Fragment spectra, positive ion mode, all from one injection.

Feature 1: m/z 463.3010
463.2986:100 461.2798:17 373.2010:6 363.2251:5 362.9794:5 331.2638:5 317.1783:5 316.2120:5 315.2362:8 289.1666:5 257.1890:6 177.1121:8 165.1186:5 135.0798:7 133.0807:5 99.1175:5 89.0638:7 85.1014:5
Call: Low-mass fragments fit 99.1175 C7H15+, 85.1014 C6H13+. Eluted at 390 s.

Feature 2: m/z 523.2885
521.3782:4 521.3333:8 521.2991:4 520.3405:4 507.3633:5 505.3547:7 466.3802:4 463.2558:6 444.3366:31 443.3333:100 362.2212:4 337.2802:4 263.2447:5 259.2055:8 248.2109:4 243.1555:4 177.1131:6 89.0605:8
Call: Precursor loses SO3 to 443.3333. Low-mass fragments fit 89.0605 C4H9O2+. Eluted at 390 s.

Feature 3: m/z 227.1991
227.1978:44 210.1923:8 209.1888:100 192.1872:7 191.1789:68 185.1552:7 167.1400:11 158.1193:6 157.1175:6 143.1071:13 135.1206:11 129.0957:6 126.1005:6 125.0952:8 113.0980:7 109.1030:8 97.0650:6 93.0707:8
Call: Precursor loses H2O to 209.1888, 2 H2O to 191.1789. Fragments: 209.1888 C14H25O+, 191.1789 C14H23+, 143.1071 C8H15O2+. Tentatively delta-Tetradecalactone, CCCCCCCCCC1CCCC(=O)O1 or a related isomer (C14H26O2, [M+H]+). (p = 0.51). Eluted at 391 s.
Chance of each structure for C14H26O2 [M+H]+: delta-Tetradecalactone, CCCCCCCCCC1CCCC(=O)O1, p=0.36 | gamma-Tetradecalactone, CCCCCCCCCCC1CCC(=O)O1, p=0.07 | 8-heptyloxocan-2-one, CCCCCCCC1CCCCCC(=O)O1, p=0.04 | something else, p=0.53

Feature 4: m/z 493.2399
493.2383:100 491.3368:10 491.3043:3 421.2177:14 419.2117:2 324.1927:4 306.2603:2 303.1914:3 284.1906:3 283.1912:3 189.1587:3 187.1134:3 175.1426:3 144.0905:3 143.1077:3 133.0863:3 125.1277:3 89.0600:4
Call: Ion formula probably C24H38NaO9+. The call may need more than this one scan. Eluted at 391 s.

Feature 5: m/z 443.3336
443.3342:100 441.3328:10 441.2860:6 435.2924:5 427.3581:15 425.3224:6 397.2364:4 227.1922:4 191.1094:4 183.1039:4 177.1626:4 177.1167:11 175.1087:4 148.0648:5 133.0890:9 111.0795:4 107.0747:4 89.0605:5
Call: Precursor loses H2O to 425.3224. Low-mass fragments fit 89.0605 C4H9O2+. Eluted at 392 s.

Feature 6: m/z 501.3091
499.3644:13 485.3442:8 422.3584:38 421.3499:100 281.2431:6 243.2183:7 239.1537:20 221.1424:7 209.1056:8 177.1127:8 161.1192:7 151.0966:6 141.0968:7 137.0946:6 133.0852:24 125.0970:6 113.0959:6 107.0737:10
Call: Tentatively CCCCCCCCCCCCCOCCOCCOCCOCCOCCOS(=O)(=O)O or a related isomer (C23H48O9S, [M+H]+). Likely class: Organic sulfuric acids and derivatives. A better scan would help confirm this. (p = 0.50). Eluted at 392 s.
Chance of each structure for C23H48O9S [M+H]+: CCCCCCCCCCCCCOCCOCCOCCOCCOCCOS(=O)(=O)O, p=0.50 | something else, p=0.50

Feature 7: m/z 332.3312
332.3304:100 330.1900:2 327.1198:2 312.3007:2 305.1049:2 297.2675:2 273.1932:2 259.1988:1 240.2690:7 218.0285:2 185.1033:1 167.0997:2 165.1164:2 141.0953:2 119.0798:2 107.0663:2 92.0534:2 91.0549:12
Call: Assigned ions: 240.2690 C16H34N+, 91.0549 C7H7+. Tentatively Benzyl-dimethyl-tetradecylammonium, CCCCCCCCCCCCCC[N+](C)(C)Cc1ccccc1 or a related isomer (C23H42N, [M]+). Eluted at 393 s.

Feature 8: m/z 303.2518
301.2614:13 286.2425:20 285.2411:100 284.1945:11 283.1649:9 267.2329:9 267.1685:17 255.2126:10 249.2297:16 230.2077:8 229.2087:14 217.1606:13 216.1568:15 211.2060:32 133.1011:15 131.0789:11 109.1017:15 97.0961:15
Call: Precursor loses H2O to 285.2411. Likely the lipid MG 14:0 (C17H34O4, [M+H]+). (p = 0.88). Eluted at 393 s.

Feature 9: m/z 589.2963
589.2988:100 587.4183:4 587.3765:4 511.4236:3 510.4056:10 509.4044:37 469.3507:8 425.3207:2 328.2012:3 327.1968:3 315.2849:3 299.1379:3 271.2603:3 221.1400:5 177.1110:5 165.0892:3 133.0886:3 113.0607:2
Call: Low-mass fragments fit 113.0607 C6H9O2+. Eluted at 394 s.

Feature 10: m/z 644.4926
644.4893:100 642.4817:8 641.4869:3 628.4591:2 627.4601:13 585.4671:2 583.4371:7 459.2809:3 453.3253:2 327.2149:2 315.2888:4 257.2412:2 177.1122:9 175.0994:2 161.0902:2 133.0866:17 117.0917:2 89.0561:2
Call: Fragments: 583.4371 C30H63O10+, 315.2888 C19H39O3+, 177.1122 C8H17O4+, 133.0866 C6H13O3+. Likely formula C32H66O11 ([M+NH4]+, ion C32H70NO11+). Likely class: Organooxygen compounds. (p = 0.75). Eluted at 397 s.
Chance of each structure for C32H66O11 [M+NH4]+: CCCCCCCCCCCCOCCOCCOCCOCCOCCOCCOCCOCCOCCOCCO, p=0.48 | CCCCCCOCCOCCOCCOCCOCCOCCOCCOCCOCCOCCOCCCCCC, p=0.05 | something else, p=0.47

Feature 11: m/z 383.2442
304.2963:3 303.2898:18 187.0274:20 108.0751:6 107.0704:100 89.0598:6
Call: Precursor loses SO3 to 303.2898. Fragments: 303.2898 C18H39O3+, 187.0274 C4H11O6S+, 107.0704 C4H11O3+, 89.0598 C4H9O2+. [M+H]+ of C18H38O6S; probably 2-(2-tetradecoxyethoxy)ethyl hydrogen sulfate, CCCCCCCCCCCCCCOCCOCCOS(=O)(=O)O or a near isomer. Likely class: Organic sulfuric acids and derivatives. (p = 0.74). Eluted at 398 s.
Chance of each structure for C18H38O6S [M+H]+: 2-(2-tetradecoxyethoxy)ethyl hydrogen sulfate, CCCCCCCCCCCCCCOCCOCCOS(=O)(=O)O, p=0.74 | something else, p=0.26

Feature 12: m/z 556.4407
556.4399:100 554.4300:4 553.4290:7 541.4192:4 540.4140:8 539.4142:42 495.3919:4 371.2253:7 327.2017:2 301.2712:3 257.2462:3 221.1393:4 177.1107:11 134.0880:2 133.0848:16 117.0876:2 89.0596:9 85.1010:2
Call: Precursor loses NH3 to 539.4142. Fragment formulas: 539.4142 C28H59O9+, 133.0848 C6H13O3+. Tentatively Octaethylene glycol monododecyl ether, CCCCCCCCCCCCOCCOCCOCCOCCOCCOCCOCCOCCO or a related isomer (C28H58O9, [M+NH4]+). (p = 0.61). Eluted at 399 s.
Chance of each structure for C28H58O9 [M+NH4]+: Octaethylene glycol monododecyl ether, CCCCCCCCCCCCOCCOCCOCCOCCOCCOCCOCCOCCO, p=0.61 | something else, p=0.39

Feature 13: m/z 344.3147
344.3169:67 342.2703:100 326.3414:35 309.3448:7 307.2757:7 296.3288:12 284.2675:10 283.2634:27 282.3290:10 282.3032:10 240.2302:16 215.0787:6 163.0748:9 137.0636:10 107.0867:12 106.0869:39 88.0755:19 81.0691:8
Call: Likely formula C20H41NO3 ([M+H]+, ion C20H42NO3+). Eluted at 400 s.

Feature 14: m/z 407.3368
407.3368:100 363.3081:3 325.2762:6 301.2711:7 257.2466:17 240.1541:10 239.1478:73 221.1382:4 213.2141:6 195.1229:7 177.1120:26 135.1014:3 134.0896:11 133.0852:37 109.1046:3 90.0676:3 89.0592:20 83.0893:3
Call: Peaks explained: 325.2762 C20H37O3+, 257.2466 C16H33O2+, 239.1478 C10H23O6+, 195.1229 C8H19O5+. Tentatively Laureth-5, CCCCCCCCCCCCOCCOCCOCCOCCOCCO or a related isomer (C22H46O6, [M+H]+). Likely class: Organooxygen compounds. (p = 0.63). Eluted at 401 s.
Chance of each structure for C22H46O6 [M+H]+: Laureth-5, CCCCCCCCCCCCOCCOCCOCCOCCOCCO, p=0.63 | CCCCCCCCCC(C)COCCOCCOCCOCCOCCO, p=0.04 | CCCCCCCC(C)CCCOCCOCCOCCOCCOCCO, p=0.03 | CCCCCCCCC(C)CCOCCOCCOCCOCCOCCO, p=0.03 | CCCCCCC(C)CCCCOCCOCCOCCOCCOCCO, p=0.03 | something else, p=0.24

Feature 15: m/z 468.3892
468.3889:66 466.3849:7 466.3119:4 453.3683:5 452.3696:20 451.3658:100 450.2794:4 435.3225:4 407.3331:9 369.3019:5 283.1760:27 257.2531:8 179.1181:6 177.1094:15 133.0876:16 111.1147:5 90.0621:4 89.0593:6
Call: Precursor loses NH3 to 451.3658. Ion formula probably C24H54NO7+. Another ion of the same compound would help confirm this. (p = 0.89). Eluted at 402 s.

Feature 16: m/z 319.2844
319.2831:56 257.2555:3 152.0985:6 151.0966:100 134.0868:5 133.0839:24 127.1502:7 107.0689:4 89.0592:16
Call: Likely formula C18H38O4 ([M+H]+, ion C18H39O4+). A better scan would help confirm this. (p = 0.74). Eluted at 403 s.

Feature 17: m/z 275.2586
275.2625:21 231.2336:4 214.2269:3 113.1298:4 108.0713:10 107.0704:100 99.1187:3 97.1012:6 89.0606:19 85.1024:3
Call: Fragments: 107.0704 C4H11O3+, 97.1012 C7H13+. [M+H]+ of C16H34O3; probably 2-(2-dodecoxyethoxy)ethanol, CCCCCCCCCCCCOCCOCCO or a near isomer. Likely class: Organooxygen compounds. (p = 0.79). Eluted at 403 s.
Chance of each structure for C16H34O3 [M+H]+: 2-(2-dodecoxyethoxy)ethanol, CCCCCCCCCCCCOCCOCCO, p=0.79 | something else, p=0.21

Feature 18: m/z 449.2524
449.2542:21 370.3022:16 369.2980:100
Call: Precursor loses SO3 to 369.2980. [M+Na]+ of C20H42O7S; probably 2-[2-(2-tetradecoxyethoxy)ethoxy]ethyl hydrogen sulfate, CCCCCCCCCCCCCCOCCOCCOCCOS(=O)(=O)O or a near isomer. Likely class: Organic sulfuric acids and derivatives. (p = 0.79). Eluted at 405 s.
Chance of each structure for C20H42O7S [M+Na]+: 2-[2-(2-tetradecoxyethoxy)ethoxy]ethyl hydrogen sulfate, CCCCCCCCCCCCCCOCCOCCOCCOS(=O)(=O)O, p=0.79 | something else, p=0.21

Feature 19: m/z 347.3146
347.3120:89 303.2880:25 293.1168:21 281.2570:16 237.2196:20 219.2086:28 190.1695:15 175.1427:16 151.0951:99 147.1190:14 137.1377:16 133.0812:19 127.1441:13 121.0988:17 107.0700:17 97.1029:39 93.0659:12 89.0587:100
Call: Low-mass fragments fit 107.0700 C4H11O3+, 89.0587 C4H9O2+. Eluted at 406 s.

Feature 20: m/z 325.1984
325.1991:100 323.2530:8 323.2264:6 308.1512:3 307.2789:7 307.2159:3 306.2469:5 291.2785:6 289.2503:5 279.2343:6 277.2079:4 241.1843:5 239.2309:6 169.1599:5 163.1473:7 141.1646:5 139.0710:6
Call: Precursor loses C6H10O5 to 163.1473. Ion formula C16H30NaO5+; adduct and structure open. Another ion of the same compound would help confirm this. Eluted at 407 s.

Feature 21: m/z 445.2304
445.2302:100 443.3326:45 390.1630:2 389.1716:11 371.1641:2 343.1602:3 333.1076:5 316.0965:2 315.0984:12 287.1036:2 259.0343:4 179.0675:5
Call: Peaks explained: 389.1716 C16H31NaO7P+, 333.1076 C12H23NaO7P+, 315.0984 C12H21NaO6P+, 179.0675 C8H12NaO3+. Ion formula probably C20H39NaO7P+. Eluted at 408 s.

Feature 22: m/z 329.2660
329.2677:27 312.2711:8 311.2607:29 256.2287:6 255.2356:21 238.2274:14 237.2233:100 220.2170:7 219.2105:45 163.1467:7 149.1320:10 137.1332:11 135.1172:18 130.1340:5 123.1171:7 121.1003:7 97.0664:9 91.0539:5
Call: Fragment formulas: 311.2607 C19H35O3+, 237.2233 C16H29O+, 219.2105 C16H27+, 149.1320 C11H17+, 137.1332 C10H17+, 135.1172 C10H15+. Likely the lipid MG 16:1 (C19H36O4, [M+H]+). (p = 0.75). Eluted at 408 s.

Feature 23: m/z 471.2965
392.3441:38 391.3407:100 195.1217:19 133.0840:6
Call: Precursor loses SO3 to 391.3407. Ion formula probably C22H47O8S+. Another ion of the same compound would help confirm this. (p = 0.71). Eluted at 408 s.

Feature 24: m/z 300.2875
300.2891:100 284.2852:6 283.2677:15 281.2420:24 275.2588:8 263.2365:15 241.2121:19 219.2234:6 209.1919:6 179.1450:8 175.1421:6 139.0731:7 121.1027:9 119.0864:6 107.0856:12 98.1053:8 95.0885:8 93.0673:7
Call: Ion formula C18H38NO2+; adduct and structure open. A better scan would help confirm this. Eluted at 408 s.

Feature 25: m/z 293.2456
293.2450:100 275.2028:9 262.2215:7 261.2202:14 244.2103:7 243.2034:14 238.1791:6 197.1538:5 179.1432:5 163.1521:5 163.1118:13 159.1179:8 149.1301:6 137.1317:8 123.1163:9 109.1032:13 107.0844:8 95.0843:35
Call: Precursor loses CH4O to 261.2202. Fragment formulas: 261.2202 C18H29O+, 163.1118 C11H15O+, 95.0843 C7H11+. Likely formula C19H32O2 ([M+H]+, ion C19H33O2+). (p = 0.80). Eluted at 409 s.

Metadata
Organism or sample type: Homo sapiens
Instrument: maXis
Study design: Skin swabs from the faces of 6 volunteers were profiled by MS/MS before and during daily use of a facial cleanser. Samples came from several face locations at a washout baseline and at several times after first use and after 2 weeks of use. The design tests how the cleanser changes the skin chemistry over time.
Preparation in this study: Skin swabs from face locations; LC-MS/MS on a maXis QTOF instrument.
Treatment: Colgate facial cleanser
Material: facial skin swab
Time: day 1, 24 hours after first use
Project: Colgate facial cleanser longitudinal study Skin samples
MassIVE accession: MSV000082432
